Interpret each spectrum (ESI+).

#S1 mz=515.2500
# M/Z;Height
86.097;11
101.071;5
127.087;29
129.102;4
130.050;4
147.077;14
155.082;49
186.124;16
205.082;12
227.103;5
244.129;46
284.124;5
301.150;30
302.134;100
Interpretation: By mass alone: 155.082 C7H11N2O2+, 147.077 C5H11N2O3+, 127.087 C6H11N2O+, 101.071 C4H9N2O+, 86.097 C5H12N+. Tentative formulas, best first: C26H35N4O7+ (98% of fragment height). RT 0.8 min.

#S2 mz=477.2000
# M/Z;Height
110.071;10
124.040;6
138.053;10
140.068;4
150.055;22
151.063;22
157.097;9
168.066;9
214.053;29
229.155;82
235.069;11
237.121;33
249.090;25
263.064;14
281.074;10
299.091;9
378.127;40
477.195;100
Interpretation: By mass alone: 168.066 C8H10NO3+, 157.097 C7H13N2O2+, 124.040 C6H6NO2+, 110.071 C5H8N3+. RT 1.5 min.

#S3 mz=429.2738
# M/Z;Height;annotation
84.081;9;C5H10N+
86.097;57;C5H12N+
98.060;6;C5H8NO+
126.055;5;C6H8NO2+
129.102;8;C6H13N2O+
169.134;42;C9H17N2O+
183.149;100;C10H19N2O+
197.129;52;C10H17N2O2+
211.144;70;C11H19N2O2+
215.139;17;C10H19N2O3+
229.155;4;
233.150;13;C10H21N2O4+ (loss of C10H16N2O2)
310.212;17;C16H28N3O3+ (loss of C4H9NO3)
312.191;19;C15H26N3O4+ (loss of C5H11NO2)
316.187;14;C14H26N3O5+ (loss of C6H11NO)
330.202;49;C15H28N3O5+ (loss of C5H9NO)
411.262;6;C20H35N4O5+ (loss of H2O)
429.271;47;C20H37N4O6+ (precursor)
Interpretation: Tentative composition C20H37N4O6+. Likely class: Polypeptides. Estimated probability 0.77. RT 1.6 min.

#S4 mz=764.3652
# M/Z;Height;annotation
84.081;26;C5H10N+
129.102;44;C6H13N2O+
147.113;29;C6H15N2O2+
167.082;23;C8H11N2O2+
178.050;18;
185.092;14;C8H13N2O3+
195.077;24;C9H11N2O3+
196.061;60;
213.087;27;C9H13N2O4+
217.134;93;C13H17N2O+
226.156;29;C11H20N3O2+
244.166;100;C11H22N3O3+
259.074;35;
277.085;33;
488.287;29;
682.357;16;
700.369;37;
764.365;82;C35H54N7O10S+ (precursor)
Interpretation: Likely formula C35H53N7O10S ([M+H]+, ion C35H54N7O10S+). A better scan would help confirm this. Estimated probability 0.80. RT 1.7 min.
Possible structures for C35H53N7O10S [M+H]+ (probability): CS(=O)CCC(NC(=O)C(N)CCC(=O)O)C(=O)N1CCCC1C(=O)NC(Cc1ccccc1)C(=O)N1CCCC1C(=O)NC(CCCCN)C(=O)O (in silico): 0.17; something else: 0.83

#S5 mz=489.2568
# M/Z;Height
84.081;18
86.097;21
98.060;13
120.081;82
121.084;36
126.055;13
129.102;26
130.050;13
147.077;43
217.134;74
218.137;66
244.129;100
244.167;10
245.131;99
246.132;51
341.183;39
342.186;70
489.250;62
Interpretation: Possibly a dimer of the ion at 245.131. By mass alone: 147.077 C5H11N2O3+, 130.050 C5H8NO3+, 129.102 C6H13N2O+, 126.055 C6H8NO2+, 120.081 C8H10N+, 98.060 C5H8NO+, 86.097 C5H12N+, 84.081 C5H10N+. RT 1.5 min.

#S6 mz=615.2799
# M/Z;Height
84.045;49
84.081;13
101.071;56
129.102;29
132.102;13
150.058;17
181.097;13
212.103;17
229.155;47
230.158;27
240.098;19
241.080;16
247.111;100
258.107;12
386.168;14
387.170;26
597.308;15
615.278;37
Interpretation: By mass alone: 132.102 C6H14NO2+, 129.102 C6H13N2O+, 101.071 C4H9N2O+, 84.081 C5H10N+, 84.045 C4H6NO+. RT 1.5 min.

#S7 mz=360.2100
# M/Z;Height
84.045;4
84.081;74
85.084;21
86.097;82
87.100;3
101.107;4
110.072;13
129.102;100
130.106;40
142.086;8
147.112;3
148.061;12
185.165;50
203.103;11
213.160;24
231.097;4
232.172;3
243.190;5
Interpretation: By mass alone: 142.086 C7H12NO2+, 129.102 C6H13N2O+, 110.072 C5H8N3+, 86.097 C5H12N+, 84.081 C5H10N+. RT 0.6 min.

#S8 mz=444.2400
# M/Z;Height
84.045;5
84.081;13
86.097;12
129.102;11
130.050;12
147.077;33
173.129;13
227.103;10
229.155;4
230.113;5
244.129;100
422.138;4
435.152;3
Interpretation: By mass alone: 173.129 C8H17N2O2+, 147.077 C5H11N2O3+, 130.050 C5H8NO3+, 86.097 C5H12N+, 84.081 C5H10N+, 84.045 C4H6NO+. RT 1.2 min.

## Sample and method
Organism or sample type: Bacillus subtilis
Instrument: Q Exactive
Study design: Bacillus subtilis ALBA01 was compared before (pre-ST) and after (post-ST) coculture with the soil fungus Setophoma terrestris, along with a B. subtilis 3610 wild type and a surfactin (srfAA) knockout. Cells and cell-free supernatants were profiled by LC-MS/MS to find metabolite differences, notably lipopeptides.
Medium: LB
Data set: Bacilus subtilis fungus interaction II
